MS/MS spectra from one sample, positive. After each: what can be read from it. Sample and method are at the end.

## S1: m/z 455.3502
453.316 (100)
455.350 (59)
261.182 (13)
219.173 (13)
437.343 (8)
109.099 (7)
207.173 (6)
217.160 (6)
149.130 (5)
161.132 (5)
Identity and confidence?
Ion C30H47O3+, likely [M+H]+ of C30H46O3; structure open. Elutes at 483 s.

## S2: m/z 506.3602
506.358 (100) = C26H53NO6P+ (precursor)
184.072 (46) = C5H15NO4P+
104.107 (27) = C5H14NO+
125.000 (25) = C2H6O4P+
181.021 (11)
240.097 (8) = C8H19NO5P+
365.307 (8) = C23H41O3+
86.095 (6) = C5H12N+
504.284 (6)
313.272 (5) = C19H37O3+
Annotation?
Probably LPC O-18:2, C26H52NO6P, as [M+H]+. Elutes at 484 s.

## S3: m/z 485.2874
313.273 (100) = C19H37O3+
155.009 (11) = C3H8O5P+
482.314 (8)
314.277 (8)
449.264 (8) = C22H42O7P+ (loss of 2 H2O)
483.311 (6)
441.374 (6)
127.114 (5)
443.251 (5)
482.348 (5)
Identity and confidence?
Probably LPG 16:0, C22H45O9P, as [M+H]+. Elutes at 484 s.

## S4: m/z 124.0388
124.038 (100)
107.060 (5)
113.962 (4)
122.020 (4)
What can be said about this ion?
Ion formula probably C6H6NO2+. Elutes at 484 s.

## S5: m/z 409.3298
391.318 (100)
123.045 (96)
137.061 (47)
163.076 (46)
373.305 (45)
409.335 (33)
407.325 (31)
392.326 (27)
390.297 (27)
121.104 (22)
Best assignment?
Ion formula probably C25H45O4+. Elutes at 484 s.

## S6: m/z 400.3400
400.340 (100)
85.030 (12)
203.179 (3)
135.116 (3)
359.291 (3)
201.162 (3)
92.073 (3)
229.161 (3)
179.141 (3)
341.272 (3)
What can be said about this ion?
The ion is C23H46NO4+. This scan alone may not settle the call. Elutes at 484 s.

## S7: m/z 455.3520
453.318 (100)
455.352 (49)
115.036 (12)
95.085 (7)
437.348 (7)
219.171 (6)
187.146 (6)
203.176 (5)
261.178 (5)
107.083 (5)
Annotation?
Ion formula probably C30H47O3+. Much of the strong signal is not assigned to this ion. Elutes at 485 s.

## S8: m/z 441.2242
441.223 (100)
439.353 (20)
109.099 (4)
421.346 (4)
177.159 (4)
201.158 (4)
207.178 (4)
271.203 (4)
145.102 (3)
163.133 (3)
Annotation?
Ion formula probably C24H34NaO6+. This scan alone may not settle the call. Elutes at 485 s.

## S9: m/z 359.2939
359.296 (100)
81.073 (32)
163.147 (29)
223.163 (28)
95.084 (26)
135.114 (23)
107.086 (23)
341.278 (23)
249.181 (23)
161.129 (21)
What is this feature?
The ion is C24H39O2+. Elutes at 486 s.

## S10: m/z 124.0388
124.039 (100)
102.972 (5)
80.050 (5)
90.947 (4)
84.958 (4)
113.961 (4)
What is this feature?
Ion formula probably C6H6NO2+. Elutes at 486 s.

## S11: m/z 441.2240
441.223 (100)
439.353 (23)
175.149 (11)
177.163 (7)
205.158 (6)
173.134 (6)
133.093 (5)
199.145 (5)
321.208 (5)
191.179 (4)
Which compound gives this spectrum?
Ion formula probably C24H34NaO6+. This scan alone may not settle the call. Elutes at 486 s.

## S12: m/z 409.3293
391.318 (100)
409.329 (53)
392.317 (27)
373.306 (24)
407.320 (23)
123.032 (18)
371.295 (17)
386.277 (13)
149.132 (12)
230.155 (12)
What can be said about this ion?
Ion formula probably C25H45O4+. Elutes at 487 s.

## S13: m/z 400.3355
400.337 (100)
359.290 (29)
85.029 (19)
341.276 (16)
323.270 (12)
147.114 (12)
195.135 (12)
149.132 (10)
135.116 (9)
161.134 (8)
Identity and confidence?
Fragments with one fitting formula: 135.116 C10H15+, 85.029 C4H5O2+. Elutes at 488 s.

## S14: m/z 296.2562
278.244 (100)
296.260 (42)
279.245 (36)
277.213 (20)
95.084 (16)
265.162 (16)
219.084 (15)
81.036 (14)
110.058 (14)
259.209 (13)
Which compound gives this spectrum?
Ion formula probably C18H34NO2+. Elutes at 488 s.

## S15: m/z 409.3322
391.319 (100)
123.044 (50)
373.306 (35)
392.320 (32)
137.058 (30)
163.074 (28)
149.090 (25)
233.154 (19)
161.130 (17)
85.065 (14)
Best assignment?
The ion is C25H45O4+. This scan alone may not settle the call. Elutes at 488 s.

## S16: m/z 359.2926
359.292 (100) = C24H39O2+ (precursor)
135.115 (21)
149.132 (21) = C11H17+
195.137 (21) = C12H19O2+
121.101 (19) = C9H13+
341.279 (18)
209.154 (15) = C13H21O2+
107.086 (14) = C8H11+
323.273 (14) = C24H35+ (loss of 2 H2O)
357.273 (13)
Best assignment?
The ion is C24H39O2+. Likely class: Steroids and steroid derivatives. Elutes at 489 s.

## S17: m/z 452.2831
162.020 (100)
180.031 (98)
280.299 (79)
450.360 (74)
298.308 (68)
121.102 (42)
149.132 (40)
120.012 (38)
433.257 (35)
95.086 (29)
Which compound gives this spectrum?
Ion formula probably C25H42NO4S+. This scan alone may not settle the call. Elutes at 490 s.

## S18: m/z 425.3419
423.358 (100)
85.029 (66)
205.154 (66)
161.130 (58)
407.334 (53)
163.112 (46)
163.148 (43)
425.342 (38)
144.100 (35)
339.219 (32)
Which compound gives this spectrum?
The ion is C29H45O2+. This scan alone may not settle the call. Much of the strong signal is not assigned to this ion. Elutes at 492 s.

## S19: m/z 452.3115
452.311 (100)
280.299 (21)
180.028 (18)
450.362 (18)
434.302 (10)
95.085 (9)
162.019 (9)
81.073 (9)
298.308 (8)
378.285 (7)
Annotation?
Ion formula probably C22H47NO6P+. This scan alone may not settle the call. Elutes at 492 s.

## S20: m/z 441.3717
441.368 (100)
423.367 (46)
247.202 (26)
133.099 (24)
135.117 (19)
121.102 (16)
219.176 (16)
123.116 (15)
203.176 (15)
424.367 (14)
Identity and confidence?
The ion is C30H49O2+. Elutes at 494 s.

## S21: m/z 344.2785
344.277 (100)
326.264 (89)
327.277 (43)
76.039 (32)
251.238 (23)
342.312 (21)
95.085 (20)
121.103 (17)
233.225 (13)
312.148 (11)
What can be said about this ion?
The ion is C19H38NO4+. Elutes at 494 s.

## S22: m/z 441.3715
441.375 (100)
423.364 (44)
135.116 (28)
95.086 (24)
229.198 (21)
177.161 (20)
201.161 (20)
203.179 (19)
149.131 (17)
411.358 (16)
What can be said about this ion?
The ion is C30H49O2+. Elutes at 495 s.

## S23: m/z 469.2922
155.011 (100) = C3H8O5P+
469.292 (86) = C22H46O8P+ (precursor)
229.047 (37) = C6H14O7P+
98.985 (23) = H4O4P+
395.250 (19)
173.022 (14)
239.234 (10) = C16H31O+
467.389 (9)
173.128 (7)
297.281 (6)
What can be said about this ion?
Tentatively the lipid LPG O-16:1 (C22H45O8P, [M+H]+). This scan alone may not settle the call. Elutes at 495 s.

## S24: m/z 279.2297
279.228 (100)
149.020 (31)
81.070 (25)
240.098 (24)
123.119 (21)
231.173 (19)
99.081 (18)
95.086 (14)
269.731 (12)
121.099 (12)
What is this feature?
The ion is C18H31O2+. This scan alone may not settle the call. Elutes at 497 s.

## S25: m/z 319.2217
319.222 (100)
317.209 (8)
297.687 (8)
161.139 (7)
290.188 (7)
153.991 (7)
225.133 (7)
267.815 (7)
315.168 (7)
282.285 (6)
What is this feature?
Ion formula probably C18H32NaO3+. This ion alone may not settle the call. Elutes at 497 s.

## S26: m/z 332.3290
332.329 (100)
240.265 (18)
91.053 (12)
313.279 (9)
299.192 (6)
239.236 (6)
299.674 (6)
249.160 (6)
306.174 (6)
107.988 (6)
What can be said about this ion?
Ion formula probably C23H42N+. Elutes at 499 s.

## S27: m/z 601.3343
341.303 (100) = C21H41O3+
583.322 (21) = C27H52O11P+ (loss of H2O)
342.308 (16)
155.010 (8) = C3H8O5P+
565.316 (5) = C27H50O10P+ (loss of 2 H2O)
584.322 (5)
421.275 (5) = C21H41O8+
267.263 (4)
575.316 (4) = C25H52O12P+ (loss of C2H2)
What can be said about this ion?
Probably LPI 18:0, C27H53O12P, as [M+H]+. Elutes at 500 s.

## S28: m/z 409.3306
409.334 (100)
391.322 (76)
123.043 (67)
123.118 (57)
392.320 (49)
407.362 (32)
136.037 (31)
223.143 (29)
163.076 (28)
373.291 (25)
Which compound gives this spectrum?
Ion formula probably C25H45O4+. Elutes at 500 s.

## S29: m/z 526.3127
341.303 (100) = C21H41O3+
184.072 (58) = C5H15NO4P+
526.313 (36) = C24H49NO9P+ (precursor)
524.369 (27)
342.308 (19)
421.268 (18) = C21H42O6P+
508.304 (18) = C24H47NO8P+ (loss of H2O)
106.050 (18) = C3H8NO3+
88.040 (13) = C3H6NO2+
354.299 (13) = C21H40NO3+
What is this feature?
Tentatively the lipid LPS 18:0 (C24H48NO9P, [M+H]+). Elutes at 501 s.

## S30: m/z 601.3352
341.304 (100) = C21H41O3+
583.321 (24) = C27H52O11P+ (loss of H2O)
342.307 (20)
155.010 (13) = C3H8O5P+
584.327 (8)
565.305 (7)
335.070 (6) = C9H20O11P+
601.327 (6) = C27H54O12P+ (precursor)
267.264 (5)
585.332 (5)
Identity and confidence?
Probably LPI 18:0, C27H53O12P, as [M+H]+. Elutes at 501 s.

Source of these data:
Sample origin: Mus musculus
Mass spectrometer: maXis
Preparation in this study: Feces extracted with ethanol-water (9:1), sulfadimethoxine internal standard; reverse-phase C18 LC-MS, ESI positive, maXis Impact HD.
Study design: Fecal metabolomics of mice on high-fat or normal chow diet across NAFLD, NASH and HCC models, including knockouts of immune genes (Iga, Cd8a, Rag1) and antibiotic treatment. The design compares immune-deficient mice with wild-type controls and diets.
This injection: extract: ethanol-water (9:1); material: feces; time: 6 months; method: reverse phase C18, ESI positive, maXis Impact HD; antibiotics: none; treatment: normal chow diet; strain: C57Bl/6
Dataset: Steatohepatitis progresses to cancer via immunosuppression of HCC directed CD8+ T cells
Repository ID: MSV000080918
